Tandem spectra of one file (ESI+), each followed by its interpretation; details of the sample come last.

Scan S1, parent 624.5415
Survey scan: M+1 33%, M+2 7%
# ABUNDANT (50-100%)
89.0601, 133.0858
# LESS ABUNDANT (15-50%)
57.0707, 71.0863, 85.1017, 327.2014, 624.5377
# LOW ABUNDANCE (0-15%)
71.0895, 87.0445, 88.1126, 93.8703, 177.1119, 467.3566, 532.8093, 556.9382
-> By mass alone: 89.0601 C4H9O2+, 88.1126 C5H14N+, 87.0445 C4H7O2+, 85.1017 C6H13+, 71.0863 C5H11+, 57.0707 C4H9+. Commonly read as 89.0601 (polyethylene glycol unit), though other structures fit. Elutes at 224 s. CE 40.

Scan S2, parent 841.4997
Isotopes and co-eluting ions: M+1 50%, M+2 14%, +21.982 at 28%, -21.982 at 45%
# ABUNDANT (50-100%)
457.2302, 505.2304
# LESS ABUNDANT (15-50%)
67.0549 [C5H7+], 81.0702 [C6H9+], 91.0547 [C7H7+], 120.9662, 407.2563
# LOW ABUNDANCE (0-15%)
66.0519, 69.0707 [C5H9+], 79.0547 [C6H7+], 93.0702 [C7H9+], 95.0859 [C7H11+], 105.0704 [C8H9+], 107.0858 [C8H11+], 109.1013 [C8H13+], 117.0699, 119.0853 [C9H11+], 121.1018, 144.1391, 147.1152, 184.0737 [C9H12O4+•], 195.0037, 337.2732, 359.2545, 385.2745, 439.2206, 586.2724, 690.5654
-> Ion formula probably C46H75NaO10P+. Class: Glycerophospholipids. Elutes at 230 s. CE 40.

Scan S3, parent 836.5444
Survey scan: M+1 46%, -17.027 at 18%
# ABUNDANT (50-100%)
337.2727, 385.2720 [C18H42O6P+]
# LESS ABUNDANT (15-50%)
67.0549 [C5H7+], 79.0547 [C6H7+], 81.0705 [C6H9+], 91.0547 [C7H7+], 93.0704 [C7H9+], 95.0860 [C7H11+], 184.0733 [C5H15NO4P+]
# LOW ABUNDANCE (0-15%)
68.9555, 68.9590, 69.0705 [C5H9+], 86.0971 [C5H12N+], 105.0702 [C8H9+], 107.0856 [C8H11+], 109.1012 [C8H13+], 117.0702 [C9H9+], 119.0855 [C9H11+], 125.0001 [C2H6O4P+], 129.0696 [C10H9+], 131.0847, 133.1011 [C10H13+], 157.1006, 511.9420, 600.6307
-> Ion formula C46H79NO10P+; adduct and structure open. Elutes at 228 s. CE 40.

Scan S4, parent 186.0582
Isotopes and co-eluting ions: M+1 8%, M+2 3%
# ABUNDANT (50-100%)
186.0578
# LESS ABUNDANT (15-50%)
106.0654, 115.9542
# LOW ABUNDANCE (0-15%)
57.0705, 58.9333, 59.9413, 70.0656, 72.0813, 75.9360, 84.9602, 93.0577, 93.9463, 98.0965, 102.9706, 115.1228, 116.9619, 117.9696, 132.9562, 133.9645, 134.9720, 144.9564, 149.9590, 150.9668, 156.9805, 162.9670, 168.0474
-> Ion formula probably C8H12NO2S+. The call may need more than this one scan. Elutes at 228 s. CE 40.

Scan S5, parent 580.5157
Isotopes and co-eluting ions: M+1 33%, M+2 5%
# ABUNDANT (50-100%)
89.0602, 133.0859, 283.1746 [C12H27O7+]
# LESS ABUNDANT (15-50%)
57.0708 [C4H9+], 71.0862 [C5H11+], 85.1018 [C6H13+], 423.3311 [C22H47O7+ loss of C10H23N], 580.5148 [C32H70NO7+ (precursor)]
# LOW ABUNDANCE (0-15%)
88.1124, 102.1281, 104.1072, 177.1120, 182.8188, 184.0734, 273.2416
-> C32H70NO7+; most likely C32H66O7 as [M+NH4]+. No structure assigned. Elutes at 237 s. CE 40.
Structure candidates for C32H66O7 [M+NH4]+, most likely first: CCCCCCCCCCOCCOCCOCCOCCOCCOCCOCCCCCCCCCC (10%) | CCCCCCCCCCCCCCCCCCCCOCCOCCOCCOCCOCCOCCO (in silico) (10%) | other (80%)

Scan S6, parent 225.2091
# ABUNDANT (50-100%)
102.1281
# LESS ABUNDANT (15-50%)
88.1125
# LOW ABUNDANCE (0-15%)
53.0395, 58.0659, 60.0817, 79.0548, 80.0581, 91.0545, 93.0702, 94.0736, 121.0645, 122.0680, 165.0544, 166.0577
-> By mass alone: 102.1281 C6H16N+, 88.1125 C5H14N+, 60.0817 C3H10N+. The spectrum may be mixed. Elutes at 236 s. CE 40.

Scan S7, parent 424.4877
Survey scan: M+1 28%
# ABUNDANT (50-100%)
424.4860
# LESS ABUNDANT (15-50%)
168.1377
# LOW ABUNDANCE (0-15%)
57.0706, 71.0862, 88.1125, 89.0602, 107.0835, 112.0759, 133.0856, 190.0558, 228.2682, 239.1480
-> Ion formula C29H62N+; adduct and structure open. This scan alone may not settle the call. Elutes at 237 s. CE 40.

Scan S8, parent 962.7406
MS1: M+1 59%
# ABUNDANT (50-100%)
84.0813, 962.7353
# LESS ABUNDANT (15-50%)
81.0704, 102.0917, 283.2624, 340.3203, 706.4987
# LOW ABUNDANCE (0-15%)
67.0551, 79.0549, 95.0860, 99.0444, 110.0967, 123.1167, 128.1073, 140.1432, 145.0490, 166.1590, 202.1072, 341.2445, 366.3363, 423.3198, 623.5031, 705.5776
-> By mass alone: 166.1590 C11H20N+, 140.1432 C9H18N+, 123.1167 C9H15+, 110.0967 C7H12N+, 95.0860 C7H11+, 84.0813 C5H10N+, 81.0704 C6H9+. Commonly read as 84.0813 (lysine or pipecolate immonium), though other structures fit. Elutes at 241 s. CE 40.

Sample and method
Sample origin: Mus musculus
MS platform: Thermo Q Exactive Plus Orbitrap
Study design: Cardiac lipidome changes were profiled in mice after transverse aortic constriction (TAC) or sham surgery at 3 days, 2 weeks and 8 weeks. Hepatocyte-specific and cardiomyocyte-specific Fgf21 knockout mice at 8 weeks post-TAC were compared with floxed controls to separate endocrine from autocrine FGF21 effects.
Time: 2 weeks post-surgery
Material: heart
Genotype: Fgf21 floxed control (wild type)
Treatment: sham surgery (control)
Method: positive ion mode, reversed phase C18
Project: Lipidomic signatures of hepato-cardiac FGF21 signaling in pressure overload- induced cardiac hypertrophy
